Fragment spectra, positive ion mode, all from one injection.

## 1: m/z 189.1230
	"72.081","100" C4H10N+
	"98.060","15" C5H8NO+
	"116.071","11" C5H10NO2+
	"117.074","6"
	"118.075","12"
	"125.107","4"
	"129.074","4"
	"137.046","34"
	"143.117","6" C7H15N2O+
	"144.065","21" C6H10NO3+
	"158.081","21" C7H12NO3+
	"186.008","4"
	"189.123","21" C8H17N2O3+ (precursor)
Assignment: Likely formula C8H16N2O3 ([M+H]+, ion C8H17N2O3+). RT = 177 s

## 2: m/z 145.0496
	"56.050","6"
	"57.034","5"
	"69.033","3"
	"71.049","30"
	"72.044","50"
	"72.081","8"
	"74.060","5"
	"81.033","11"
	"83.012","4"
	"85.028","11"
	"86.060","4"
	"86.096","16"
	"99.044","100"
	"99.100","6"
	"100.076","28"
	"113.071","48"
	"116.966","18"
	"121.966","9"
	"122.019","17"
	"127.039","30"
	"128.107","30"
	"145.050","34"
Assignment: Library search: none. Formula: undetermined. Losses from the precursor: H2O to 127.039, CH2O2 to 99.044, C2H4O2 to 85.028, C2H2O3 to 71.049. Fragments with one fitting formula: 127.039 C6H7O3+, 99.044 C5H7O2+, 85.028 C4H5O2+, 81.033 C5H5O+, 72.044 C3H6NO+, 71.049 C4H7O+, 57.034 C3H5O+. RT = 178 s

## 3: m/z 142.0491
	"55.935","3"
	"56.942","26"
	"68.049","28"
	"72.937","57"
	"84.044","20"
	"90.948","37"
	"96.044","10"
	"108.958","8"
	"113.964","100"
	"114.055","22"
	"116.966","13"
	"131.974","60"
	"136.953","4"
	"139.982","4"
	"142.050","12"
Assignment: Best ion formula, uncertain: C6H8NO3+. Another ion of the same compound would help confirm this. Much of the strong signal is not assigned to this ion. RT = 179 s

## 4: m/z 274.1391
	"70.065","4" C4H8N+
	"97.028","10" C5H5O2+
	"109.028","4" C6H5O2+
	"111.044","4" C6H7O2+
	"114.055","6" C5H8NO2+
	"127.039","6" C6H7O3+
	"130.050","25" C5H8NO3+
	"137.046","8"
	"138.049","7"
	"142.050","42" C6H8NO3+
	"146.092","15" C5H12N3O2+
	"164.070","3" C9H10NO2+
	"170.045","5" C7H8NO4+
	"192.065","8" C10H10NO3+
	"210.075","4" C10H12NO4+
	"226.070","4"
	"228.044","5"
	"236.034","4"
	"238.071","35"
	"256.081","9"
	"256.131","5"
	"274.141","100" C11H20N3O5+ (precursor)
Assignment: Best ion formula, uncertain: C11H20N3O5+. Another ion of the same compound would help confirm this. RT = 181 s

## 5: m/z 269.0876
	"69.034","5" C4H5O+
	"81.034","1"
	"99.044","4" C5H7O2+
	"130.086","2"
	"147.055","2" C8H7N2O+
	"147.113","1"
	"153.040","39" C5H5N4O2+
	"191.045","4" C9H7N2O3+
	"205.061","2"
	"209.056","2" C9H9N2O4+
	"233.056","4"
	"251.064","12"
	"269.088","100" C10H13N4O5+ (precursor)
Assignment: Likely formula C10H12N4O5 ([M+H]+, ion C10H13N4O5+). RT = 181 s.
Candidates for C10H12N4O5 [M+H]+, with the chance of each: O=c1[nH]c(=O)c2ncn(C3CC(O)C(CO)O3)c2[nH]1 (0.05) | O=c1[nH]c2nc[nH]c2c(=O)n1C1CC(O)C(CO)O1 (0.04) | Oxetanocin X, OCC1OC(n2cnc3c(O)nc(O)nc32)C1CO (0.04) | O=c1[nH]cnc2c1[nH]c(=O)n2C1CC(O)C(CO)O1 (0.03) | none of these (0.84)

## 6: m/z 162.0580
	"74.006","6" C2H4NS+
	"116.053","100" C5H10NS+
	"120.011","30" C3H6NO2S+
	"145.031","4"
	"162.058","60" C6H12NO2S+ (precursor)
Assignment: Tentatively S-allyl-L-cysteine, C=CCSCC(N)C(=O)O (C6H11NO2S, [M+H]+). Class: Carboxylic acids and derivatives. RT = 184 s.
Candidates for C6H11NO2S [M+H]+, with the chance of each: S-allyl-L-cysteine, C=CCSCC(N)C(=O)O (0.58) | 6-methylthiomorpholine-3-carboxylic acid, CC1CNC(C(=O)O)CS1 (0.05) | 5-methylthiomorpholine-3-carboxylic acid, CC1CSCC(C(=O)O)N1 (0.03) | none of these (0.34)

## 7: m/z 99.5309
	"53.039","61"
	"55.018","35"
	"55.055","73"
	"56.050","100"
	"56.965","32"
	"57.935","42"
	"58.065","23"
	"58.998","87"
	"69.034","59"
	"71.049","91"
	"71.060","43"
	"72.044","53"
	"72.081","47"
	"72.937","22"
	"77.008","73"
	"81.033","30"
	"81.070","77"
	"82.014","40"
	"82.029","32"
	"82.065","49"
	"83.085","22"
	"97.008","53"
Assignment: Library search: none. Formula: undetermined. RT = 185 s

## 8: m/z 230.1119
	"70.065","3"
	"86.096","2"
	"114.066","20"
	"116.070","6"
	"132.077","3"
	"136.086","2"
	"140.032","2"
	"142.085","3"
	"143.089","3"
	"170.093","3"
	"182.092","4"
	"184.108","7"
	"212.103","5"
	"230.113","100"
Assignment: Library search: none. Formula: undetermined. Fragments with one fitting formula: 116.070 C5H10NO2+, 114.066 C4H8N3O+, 86.096 C5H12N+, 70.065 C4H8N+. RT = 185 s

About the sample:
Sample origin: Homo sapiens
Preparation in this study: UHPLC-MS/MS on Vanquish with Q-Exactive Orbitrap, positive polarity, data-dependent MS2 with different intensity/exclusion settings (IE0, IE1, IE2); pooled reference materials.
Extract: wet
Method: LC-MS/MS positive, data-dependent MS2 setting IE2
Material: stool
Treatment: omnivore diet
Study: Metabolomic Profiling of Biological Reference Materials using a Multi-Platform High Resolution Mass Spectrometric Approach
